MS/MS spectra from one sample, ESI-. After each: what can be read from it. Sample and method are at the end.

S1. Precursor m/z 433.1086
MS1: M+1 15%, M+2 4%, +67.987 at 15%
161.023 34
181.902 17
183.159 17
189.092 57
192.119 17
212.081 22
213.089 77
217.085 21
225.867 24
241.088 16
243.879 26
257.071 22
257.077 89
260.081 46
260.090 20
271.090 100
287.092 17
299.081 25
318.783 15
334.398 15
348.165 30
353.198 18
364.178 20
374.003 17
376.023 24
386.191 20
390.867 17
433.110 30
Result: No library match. Candidate ion formulas, none certain: C16H21N2O12- 0.24. Neutral losses: C6H8O6 to 257.077. Eluted at 325 s. CE 15.

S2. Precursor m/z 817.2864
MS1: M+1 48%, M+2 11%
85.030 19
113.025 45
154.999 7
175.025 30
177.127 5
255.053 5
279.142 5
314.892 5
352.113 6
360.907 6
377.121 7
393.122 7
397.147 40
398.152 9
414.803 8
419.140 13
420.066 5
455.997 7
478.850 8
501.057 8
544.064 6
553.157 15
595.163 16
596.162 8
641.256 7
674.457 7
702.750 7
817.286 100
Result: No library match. Formula: undetermined. Neutral losses: C6H8O6 to 641.256. Eluted at 341 s. CE 15.

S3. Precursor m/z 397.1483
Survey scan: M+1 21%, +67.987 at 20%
66.923 10
70.040 10
71.015 8 C3H3O2-
85.029 38 C4H5O2-
85.096 8
87.007 11
103.040 7 C4H7O3-
113.025 57 C5H5O3-
115.004 15 C4H3O4-
129.019 7 C5H5O4-
131.025 8
143.085 10
159.118 100 C12H15-
160.119 26
175.022 23
176.025 7
177.038 35
181.120 17
193.034 10 C6H9O7-
194.078 8
220.993 7 C6H5O9-
284.124 8
296.796 11
307.059 12
328.136 11
352.221 9
391.224 13
395.089 7
Result: Likely formula C19H26O9 ([M-H]-, ion C19H25O9-). A better scan would help confirm this. Confidence 0.92. Eluted at 350 s. CE 15.

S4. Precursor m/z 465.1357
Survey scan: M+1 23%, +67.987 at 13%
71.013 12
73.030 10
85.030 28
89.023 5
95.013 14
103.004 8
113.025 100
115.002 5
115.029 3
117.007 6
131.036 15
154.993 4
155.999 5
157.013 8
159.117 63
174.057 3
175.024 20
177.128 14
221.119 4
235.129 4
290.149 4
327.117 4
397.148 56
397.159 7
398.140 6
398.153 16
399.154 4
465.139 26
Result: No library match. Formula: undetermined. Eluted at 337 s. CE 15.

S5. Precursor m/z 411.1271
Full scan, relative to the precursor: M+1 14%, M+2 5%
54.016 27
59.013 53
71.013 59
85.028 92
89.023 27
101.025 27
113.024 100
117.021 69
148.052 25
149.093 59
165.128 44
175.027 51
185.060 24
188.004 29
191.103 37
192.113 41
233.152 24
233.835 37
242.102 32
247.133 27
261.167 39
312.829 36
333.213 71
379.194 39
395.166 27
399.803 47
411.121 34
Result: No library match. Formula: undetermined. Eluted at 327 s. CE 15.

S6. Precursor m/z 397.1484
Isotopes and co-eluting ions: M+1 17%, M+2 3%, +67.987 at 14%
71.013 20 C3H3O2-
72.993 6 C2HO3-
73.029 5 C3H5O2-
83.014 4 C4H3O2-
84.022 2
85.029 60 C4H5O2-
86.032 3
87.007 3
89.023 3
95.013 19 C5H3O2-
99.009 4
101.024 4
113.024 88 C5H5O3-
114.029 3
115.004 18 C4H3O4-
124.007 2
129.020 3
131.033 3
133.015 8 C4H5O5-
143.086 15 C11H11-
157.013 6 C6H5O5-
159.117 100 C12H15-
160.121 16
175.024 13 C6H7O6-
175.113 4
193.034 11 C6H9O7-
397.150 12 C19H25O9- precursor
Result: Likely formula C19H26O9 ([M-H]-, ion C19H25O9-). A better scan would help confirm this. Confidence 0.92. Eluted at 343 s. CE 15.

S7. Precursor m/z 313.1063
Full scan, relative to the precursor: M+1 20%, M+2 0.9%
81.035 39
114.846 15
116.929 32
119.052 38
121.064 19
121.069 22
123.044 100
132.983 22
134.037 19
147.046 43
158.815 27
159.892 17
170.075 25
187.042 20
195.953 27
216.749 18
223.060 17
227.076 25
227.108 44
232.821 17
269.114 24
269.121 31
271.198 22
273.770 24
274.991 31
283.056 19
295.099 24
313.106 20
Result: Best ion formula, uncertain: C18H17O5-. Some main peaks are unassigned, so the spectrum may be mixed. Eluted at 330 s. CE 15.

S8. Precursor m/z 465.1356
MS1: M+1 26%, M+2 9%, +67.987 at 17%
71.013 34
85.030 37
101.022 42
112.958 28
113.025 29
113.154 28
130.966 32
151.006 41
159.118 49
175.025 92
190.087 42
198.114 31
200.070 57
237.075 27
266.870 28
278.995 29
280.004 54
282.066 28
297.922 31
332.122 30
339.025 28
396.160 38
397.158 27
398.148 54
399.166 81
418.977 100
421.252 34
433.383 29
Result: Best ion formula, uncertain: C20H26NaO11-. Another ion of the same compound would help confirm this. Some main peaks are unassigned, so the spectrum may be mixed. Eluted at 353 s. CE 15.

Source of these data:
Instrument: Waters SYNAPT G2-S
